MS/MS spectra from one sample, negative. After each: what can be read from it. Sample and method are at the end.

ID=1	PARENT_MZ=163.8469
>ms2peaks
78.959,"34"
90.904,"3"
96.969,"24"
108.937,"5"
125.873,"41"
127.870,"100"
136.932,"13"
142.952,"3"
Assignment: Likely inorganic or metal-containing ion.

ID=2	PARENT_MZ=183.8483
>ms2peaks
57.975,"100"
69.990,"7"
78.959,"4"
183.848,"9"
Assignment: Likely inorganic or metal-containing ion.

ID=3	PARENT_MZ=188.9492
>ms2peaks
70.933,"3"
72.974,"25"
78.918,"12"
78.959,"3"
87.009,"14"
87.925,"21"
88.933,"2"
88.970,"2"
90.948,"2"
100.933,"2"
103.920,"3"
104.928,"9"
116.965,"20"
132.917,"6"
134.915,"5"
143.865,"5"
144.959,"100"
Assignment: Likely inorganic or metal-containing ion.

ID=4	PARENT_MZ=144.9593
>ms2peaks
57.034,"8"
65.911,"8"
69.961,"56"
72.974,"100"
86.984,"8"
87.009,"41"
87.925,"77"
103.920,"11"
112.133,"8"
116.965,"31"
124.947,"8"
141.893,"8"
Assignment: Likely inorganic or metal-containing ion.

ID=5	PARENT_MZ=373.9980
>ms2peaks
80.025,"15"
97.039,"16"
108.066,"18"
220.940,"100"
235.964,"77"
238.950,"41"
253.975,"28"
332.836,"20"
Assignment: Likely inorganic or metal-containing ion.

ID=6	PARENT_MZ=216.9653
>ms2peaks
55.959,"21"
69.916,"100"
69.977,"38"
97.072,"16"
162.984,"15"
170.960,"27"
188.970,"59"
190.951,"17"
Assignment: Likely inorganic or metal-containing ion.

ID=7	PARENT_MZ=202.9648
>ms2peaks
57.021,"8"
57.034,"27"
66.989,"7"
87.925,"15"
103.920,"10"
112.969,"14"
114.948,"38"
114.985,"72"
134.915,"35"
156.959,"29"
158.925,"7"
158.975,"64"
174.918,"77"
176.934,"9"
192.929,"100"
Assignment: Likely inorganic or metal-containing ion.

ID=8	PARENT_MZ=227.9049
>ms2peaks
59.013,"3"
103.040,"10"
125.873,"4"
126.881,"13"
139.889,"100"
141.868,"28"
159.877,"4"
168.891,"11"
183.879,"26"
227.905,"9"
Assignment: Likely inorganic or metal-containing ion.

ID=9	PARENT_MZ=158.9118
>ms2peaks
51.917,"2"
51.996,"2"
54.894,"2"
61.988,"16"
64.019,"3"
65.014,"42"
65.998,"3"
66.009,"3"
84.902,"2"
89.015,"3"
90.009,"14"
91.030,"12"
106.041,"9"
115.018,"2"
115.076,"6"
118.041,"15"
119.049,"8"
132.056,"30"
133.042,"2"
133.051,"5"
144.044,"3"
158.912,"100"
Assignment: No annotation.

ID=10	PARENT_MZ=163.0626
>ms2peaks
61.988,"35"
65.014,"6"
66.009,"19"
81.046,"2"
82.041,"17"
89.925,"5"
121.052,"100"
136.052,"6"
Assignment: Ion formula probably C7H7N4O-.
Peak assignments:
- m/z 65.014 C3HN2- loss of C4H6N2O
- m/z 82.041 C3H4N3- loss of C4H3NO
- m/z 121.052 C5H5N4- loss of C2H2O
- m/z 136.052 C6H6N3O- loss of HCN

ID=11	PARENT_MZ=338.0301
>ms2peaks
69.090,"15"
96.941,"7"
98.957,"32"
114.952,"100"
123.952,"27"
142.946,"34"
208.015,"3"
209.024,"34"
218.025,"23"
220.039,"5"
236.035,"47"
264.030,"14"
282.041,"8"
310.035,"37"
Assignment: Neutral losses: CO to 310.035, C2H2O3 to 264.030.

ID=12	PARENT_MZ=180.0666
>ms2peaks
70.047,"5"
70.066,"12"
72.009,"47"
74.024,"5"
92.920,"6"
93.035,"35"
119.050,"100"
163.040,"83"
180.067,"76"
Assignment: [M-H]- of C9H11NO3, probably Tyrosine, NC(Cc1ccc(O)cc1)C(=O)O. Likely class: Carboxylic acids and derivatives.
Peak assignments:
- m/z 72.009 C2H2NO2- loss of C7H8O
- m/z 74.024 C2H4NO2- glycinate
- m/z 93.035 C6H5O- (*c1ccc(O)cc1)
- m/z 119.050 C8H7O- loss of CH3NO2
- m/z 163.040 C9H7O3- loss of NH3
- m/z 180.067 C9H10NO3- precursor
Candidates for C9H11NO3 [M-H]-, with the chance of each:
- 0.89 Tyrosine, NC(Cc1ccc(O)cc1)C(=O)O
- 0.03 2-amino-3-(6-oxocyclohexa-2,4-dien-1-yl)propanoic acid, NC(CC1C=CC=CC1=O)C(=O)O
- 0.08 not listed

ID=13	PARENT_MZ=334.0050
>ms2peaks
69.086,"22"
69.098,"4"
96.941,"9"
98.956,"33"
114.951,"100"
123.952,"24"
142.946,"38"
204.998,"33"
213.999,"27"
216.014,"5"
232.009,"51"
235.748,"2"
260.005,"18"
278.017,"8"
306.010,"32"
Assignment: Neutral losses: CO to 306.010, C2H2O3 to 260.005.

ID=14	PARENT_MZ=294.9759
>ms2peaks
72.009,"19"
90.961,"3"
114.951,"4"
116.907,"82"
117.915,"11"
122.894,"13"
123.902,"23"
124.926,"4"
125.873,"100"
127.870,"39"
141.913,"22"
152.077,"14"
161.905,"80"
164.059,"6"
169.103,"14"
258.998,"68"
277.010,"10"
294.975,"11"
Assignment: Likely inorganic or metal-containing ion.

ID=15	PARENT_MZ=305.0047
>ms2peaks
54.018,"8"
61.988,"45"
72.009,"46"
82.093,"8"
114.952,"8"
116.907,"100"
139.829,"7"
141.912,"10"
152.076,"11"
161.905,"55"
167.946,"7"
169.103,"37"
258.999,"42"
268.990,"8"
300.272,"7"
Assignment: Neutral losses: CH2O2 to 258.999.
